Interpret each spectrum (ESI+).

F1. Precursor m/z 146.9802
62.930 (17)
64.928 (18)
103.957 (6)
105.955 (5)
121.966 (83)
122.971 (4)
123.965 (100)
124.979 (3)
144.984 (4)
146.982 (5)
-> Reads as inorganic or metal-containing ion. Retention 124 s.

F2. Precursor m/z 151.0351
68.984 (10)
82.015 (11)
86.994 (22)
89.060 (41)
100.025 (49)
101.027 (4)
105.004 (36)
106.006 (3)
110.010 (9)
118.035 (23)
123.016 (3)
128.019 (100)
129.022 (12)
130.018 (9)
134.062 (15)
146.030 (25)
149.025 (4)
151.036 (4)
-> Likely magnesium adduct ion: MgC5H7N2O2+. Retention 124 s.

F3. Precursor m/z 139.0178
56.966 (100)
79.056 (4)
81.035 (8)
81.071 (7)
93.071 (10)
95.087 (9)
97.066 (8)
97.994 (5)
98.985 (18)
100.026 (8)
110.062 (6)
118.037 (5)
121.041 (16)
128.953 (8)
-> Likely calcium adduct ion: CaC4H7N2O+. A better scan would help confirm this. Retention 124 s.

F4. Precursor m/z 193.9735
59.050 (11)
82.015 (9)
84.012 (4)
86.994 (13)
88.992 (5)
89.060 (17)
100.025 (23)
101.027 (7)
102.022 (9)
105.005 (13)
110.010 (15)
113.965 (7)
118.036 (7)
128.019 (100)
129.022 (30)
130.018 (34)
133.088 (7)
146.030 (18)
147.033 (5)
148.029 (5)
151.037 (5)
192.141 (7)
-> No confident match or formula. Retention 125 s.

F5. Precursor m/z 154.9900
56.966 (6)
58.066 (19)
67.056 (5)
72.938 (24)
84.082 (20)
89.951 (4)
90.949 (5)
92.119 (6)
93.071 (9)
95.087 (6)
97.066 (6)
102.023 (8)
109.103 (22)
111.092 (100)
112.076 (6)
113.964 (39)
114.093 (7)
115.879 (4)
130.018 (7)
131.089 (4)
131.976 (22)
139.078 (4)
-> Unassigned. Retention 126 s.

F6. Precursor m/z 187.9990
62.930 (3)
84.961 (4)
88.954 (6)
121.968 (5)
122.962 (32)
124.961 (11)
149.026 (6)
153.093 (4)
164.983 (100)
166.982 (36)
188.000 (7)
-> Reads as inorganic or metal-containing ion. Retention 126 s.

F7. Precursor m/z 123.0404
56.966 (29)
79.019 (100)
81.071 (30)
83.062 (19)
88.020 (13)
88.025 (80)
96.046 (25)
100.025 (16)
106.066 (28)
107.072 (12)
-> Unknown. Retention 126 s.

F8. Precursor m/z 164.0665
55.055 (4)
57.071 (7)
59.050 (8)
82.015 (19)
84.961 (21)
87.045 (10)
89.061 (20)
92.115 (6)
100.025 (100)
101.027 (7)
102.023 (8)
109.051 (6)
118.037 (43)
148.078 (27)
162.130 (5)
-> Not annotated. Retention 127 s.

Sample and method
Study organism: Law enforcement seizures, Powder
Preparation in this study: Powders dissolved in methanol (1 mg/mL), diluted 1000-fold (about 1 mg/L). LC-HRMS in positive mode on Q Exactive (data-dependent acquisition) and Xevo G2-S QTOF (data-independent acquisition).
Extract: methanol
Material: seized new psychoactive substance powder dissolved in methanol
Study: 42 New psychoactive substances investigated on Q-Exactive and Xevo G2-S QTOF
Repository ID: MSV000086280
